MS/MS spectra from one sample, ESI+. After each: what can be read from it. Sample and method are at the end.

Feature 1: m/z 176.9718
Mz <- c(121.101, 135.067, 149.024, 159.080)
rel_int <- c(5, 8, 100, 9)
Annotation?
Likely inorganic or metal-containing ion. This scan alone may not settle the call. Estimated probability 0.78. tR 0.1 min.

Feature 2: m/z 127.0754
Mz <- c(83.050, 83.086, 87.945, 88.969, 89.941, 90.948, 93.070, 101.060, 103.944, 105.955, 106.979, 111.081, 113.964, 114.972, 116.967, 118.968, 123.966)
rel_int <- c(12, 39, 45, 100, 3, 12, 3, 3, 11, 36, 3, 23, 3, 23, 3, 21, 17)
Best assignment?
Low-mass fragments fit 111.081 C7H11O+, 83.086 C6H11+, 83.050 C5H7O+. No formula scored well. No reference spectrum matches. tR 0.2 min.

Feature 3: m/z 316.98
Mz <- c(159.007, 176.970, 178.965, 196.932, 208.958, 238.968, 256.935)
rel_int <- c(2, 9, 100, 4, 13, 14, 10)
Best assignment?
Likely inorganic or metal-containing ion. Estimated probability 0.65. tR 0.7 min.

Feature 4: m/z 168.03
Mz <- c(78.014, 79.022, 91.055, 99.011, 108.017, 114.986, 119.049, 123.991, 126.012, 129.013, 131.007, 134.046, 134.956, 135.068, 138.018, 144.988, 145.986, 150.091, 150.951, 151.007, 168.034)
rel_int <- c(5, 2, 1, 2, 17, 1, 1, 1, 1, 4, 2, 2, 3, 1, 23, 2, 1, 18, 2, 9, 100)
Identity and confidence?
Low-mass fragments fit 138.018 C6H4NO3+. No formula scored well. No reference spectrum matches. tR 0.7 min.

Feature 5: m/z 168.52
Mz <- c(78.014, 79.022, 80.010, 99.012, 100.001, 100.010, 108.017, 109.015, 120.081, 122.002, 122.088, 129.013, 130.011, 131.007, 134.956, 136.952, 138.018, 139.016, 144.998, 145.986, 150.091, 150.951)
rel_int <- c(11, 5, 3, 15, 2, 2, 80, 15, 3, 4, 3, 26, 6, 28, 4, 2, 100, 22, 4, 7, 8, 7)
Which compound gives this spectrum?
No formula scored well. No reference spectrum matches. tR 0.9 min.

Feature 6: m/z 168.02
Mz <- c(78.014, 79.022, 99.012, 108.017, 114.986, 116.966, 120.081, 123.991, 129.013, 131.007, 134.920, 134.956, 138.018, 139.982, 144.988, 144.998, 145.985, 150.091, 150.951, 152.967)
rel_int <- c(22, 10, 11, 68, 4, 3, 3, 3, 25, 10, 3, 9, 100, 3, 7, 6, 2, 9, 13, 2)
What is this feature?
No formula scored well. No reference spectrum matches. tR 1.0 min.

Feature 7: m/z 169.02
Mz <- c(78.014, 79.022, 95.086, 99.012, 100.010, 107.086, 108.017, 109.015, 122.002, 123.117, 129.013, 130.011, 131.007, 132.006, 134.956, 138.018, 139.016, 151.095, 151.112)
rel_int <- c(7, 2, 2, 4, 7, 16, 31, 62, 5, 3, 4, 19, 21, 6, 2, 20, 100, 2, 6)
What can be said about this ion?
No formula scored well. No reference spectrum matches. tR 1.0 min.

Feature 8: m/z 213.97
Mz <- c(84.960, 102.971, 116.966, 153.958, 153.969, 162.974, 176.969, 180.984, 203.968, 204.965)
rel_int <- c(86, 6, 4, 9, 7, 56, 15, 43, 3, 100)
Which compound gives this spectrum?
Likely inorganic or metal-containing ion. Estimated probability 0.65. tR 1.0 min.

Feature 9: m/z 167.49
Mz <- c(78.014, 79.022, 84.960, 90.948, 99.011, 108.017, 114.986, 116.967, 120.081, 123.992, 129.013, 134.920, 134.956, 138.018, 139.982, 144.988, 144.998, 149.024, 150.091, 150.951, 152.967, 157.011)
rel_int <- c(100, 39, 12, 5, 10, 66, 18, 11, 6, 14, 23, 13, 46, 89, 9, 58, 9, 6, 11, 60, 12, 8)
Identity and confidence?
No formula scored well. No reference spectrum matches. tR 1.2 min.

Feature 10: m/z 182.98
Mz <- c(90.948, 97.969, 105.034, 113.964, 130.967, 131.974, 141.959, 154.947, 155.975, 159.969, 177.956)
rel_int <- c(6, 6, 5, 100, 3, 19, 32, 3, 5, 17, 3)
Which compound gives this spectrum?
Likely inorganic or metal-containing ion. Estimated probability 0.80. tR 1.5 min.

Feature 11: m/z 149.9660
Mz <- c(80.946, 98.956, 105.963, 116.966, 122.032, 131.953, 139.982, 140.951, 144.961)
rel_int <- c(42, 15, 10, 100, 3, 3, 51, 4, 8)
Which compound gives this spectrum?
Likely inorganic or metal-containing ion. Estimated probability 0.80. tR 1.5 min.

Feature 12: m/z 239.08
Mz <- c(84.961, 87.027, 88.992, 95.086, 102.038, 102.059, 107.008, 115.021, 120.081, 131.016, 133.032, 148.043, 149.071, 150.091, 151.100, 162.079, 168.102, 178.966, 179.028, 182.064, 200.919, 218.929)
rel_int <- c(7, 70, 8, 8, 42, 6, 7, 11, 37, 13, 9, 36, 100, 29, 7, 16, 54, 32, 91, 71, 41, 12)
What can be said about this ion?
Low-mass fragments fit 120.081 C8H10N+. Often a marker: 120.081 (phenylalanine immonium); isomers are possible. No formula scored well. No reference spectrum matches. tR 3.0 min.

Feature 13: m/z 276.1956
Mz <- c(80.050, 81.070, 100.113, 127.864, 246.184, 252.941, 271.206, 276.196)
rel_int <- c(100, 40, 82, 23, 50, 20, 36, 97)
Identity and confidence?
Low-mass fragments fit 100.113 C6H14N+, 81.070 C6H9+, 80.050 C5H6N+. No formula scored well. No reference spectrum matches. tR 3.4 min.

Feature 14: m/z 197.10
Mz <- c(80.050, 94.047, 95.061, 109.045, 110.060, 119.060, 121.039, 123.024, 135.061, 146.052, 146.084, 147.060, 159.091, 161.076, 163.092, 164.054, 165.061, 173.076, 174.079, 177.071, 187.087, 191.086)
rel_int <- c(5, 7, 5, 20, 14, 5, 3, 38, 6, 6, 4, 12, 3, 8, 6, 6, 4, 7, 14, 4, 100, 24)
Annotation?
No formula scored well. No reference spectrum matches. tR 3.6 min.

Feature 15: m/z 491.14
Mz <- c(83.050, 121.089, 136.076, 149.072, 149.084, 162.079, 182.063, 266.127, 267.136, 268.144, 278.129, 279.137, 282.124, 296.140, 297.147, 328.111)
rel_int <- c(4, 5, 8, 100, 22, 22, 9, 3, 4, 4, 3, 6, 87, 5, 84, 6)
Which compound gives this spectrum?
Low-mass fragments fit 136.076 C8H10NO+. No formula scored well. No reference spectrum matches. tR 3.6 min.

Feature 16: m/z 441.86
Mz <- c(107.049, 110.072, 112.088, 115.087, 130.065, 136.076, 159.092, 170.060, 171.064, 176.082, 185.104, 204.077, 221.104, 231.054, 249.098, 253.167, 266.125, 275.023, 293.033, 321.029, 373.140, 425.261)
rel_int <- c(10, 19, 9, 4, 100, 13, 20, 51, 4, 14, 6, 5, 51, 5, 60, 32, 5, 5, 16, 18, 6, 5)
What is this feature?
Low-mass fragments fit 159.092 C10H11N2+, 136.076 C8H10NO+, 130.065 C9H8N+, 110.072 C5H8N3+, 107.049 C7H7O+. Often a marker: 159.092 (tryptophan immonium), 130.065 (indole methylene), 110.072 (histidine immonium); isomers are possible. No formula scored well. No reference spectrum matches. tR 3.8 min.

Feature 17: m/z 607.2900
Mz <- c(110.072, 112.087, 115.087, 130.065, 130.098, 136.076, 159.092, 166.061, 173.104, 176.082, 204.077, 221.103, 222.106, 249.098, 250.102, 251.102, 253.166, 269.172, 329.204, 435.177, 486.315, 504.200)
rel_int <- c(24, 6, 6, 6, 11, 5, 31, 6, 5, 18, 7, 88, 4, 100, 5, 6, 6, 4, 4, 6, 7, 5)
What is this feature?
Low-mass fragments fit 159.092 C10H11N2+, 136.076 C8H10NO+, 130.098 C5H12N3O+, 130.065 C9H8N+, 115.087 C5H11N2O+, 112.087 C5H10N3+, 110.072 C5H8N3+. Often a marker: 159.092 (tryptophan immonium), 110.072 (histidine immonium); isomers are possible. No formula scored well. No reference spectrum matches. tR 3.8 min.

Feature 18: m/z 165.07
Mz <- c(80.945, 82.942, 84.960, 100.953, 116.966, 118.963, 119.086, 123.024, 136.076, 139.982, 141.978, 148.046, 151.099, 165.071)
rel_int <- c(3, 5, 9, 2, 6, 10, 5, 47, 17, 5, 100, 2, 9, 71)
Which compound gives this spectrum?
No formula scored well. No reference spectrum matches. tR 3.8 min.

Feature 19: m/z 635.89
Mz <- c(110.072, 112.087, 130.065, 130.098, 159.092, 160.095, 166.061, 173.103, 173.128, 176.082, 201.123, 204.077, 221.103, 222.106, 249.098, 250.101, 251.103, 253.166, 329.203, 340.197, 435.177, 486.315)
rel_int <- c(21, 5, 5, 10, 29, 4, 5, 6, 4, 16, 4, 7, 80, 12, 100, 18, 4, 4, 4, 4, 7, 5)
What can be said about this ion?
Low-mass fragments fit 173.103 C6H13N4O2+, 159.092 C10H11N2+, 130.098 C5H12N3O+, 130.065 C9H8N+, 110.072 C5H8N3+. Often a marker: 159.092 (tryptophan immonium), 110.072 (histidine immonium); isomers are possible. No formula scored well. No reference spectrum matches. tR 3.8 min.

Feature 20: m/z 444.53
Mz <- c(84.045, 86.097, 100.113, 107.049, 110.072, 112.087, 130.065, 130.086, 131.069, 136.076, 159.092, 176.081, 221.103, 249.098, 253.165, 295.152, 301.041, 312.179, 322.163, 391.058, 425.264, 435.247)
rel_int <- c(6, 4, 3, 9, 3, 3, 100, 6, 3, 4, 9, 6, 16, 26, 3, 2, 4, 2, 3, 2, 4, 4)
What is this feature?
Low-mass fragments fit 159.092 C10H11N2+, 130.065 C9H8N+, 107.049 C7H7O+, 84.045 C4H6NO+. Often a marker: 130.065 (indole methylene); isomers are possible. No formula scored well. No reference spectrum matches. tR 3.8 min.

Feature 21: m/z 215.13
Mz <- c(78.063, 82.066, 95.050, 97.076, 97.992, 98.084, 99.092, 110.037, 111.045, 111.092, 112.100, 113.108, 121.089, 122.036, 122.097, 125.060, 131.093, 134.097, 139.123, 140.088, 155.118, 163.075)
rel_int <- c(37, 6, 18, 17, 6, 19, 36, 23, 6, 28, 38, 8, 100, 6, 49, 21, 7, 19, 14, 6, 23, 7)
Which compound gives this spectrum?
Low-mass fragments fit 139.123 C8H15N2+, 134.097 C9H12N+, 113.108 C6H13N2+, 111.092 C6H11N2+, 111.045 C6H7O2+, 97.076 C5H9N2+, 95.050 C6H7O+, 82.066 C5H8N+. No formula scored well. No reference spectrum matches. tR 4.0 min.

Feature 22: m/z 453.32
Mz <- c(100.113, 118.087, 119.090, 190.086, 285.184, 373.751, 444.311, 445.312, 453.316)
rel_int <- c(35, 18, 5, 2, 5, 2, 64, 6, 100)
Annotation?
Low-mass fragments fit 118.087 C5H12NO2+, 100.113 C6H14N+. No formula scored well. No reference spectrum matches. tR 4.4 min.

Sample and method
MS platform: Q Exactive
Sample: method: Q Exactive; material: mixture of 137 standard compounds; run type: standard; dose: 1 uM
Dataset: 137 Standarts QE No Background
MassIVE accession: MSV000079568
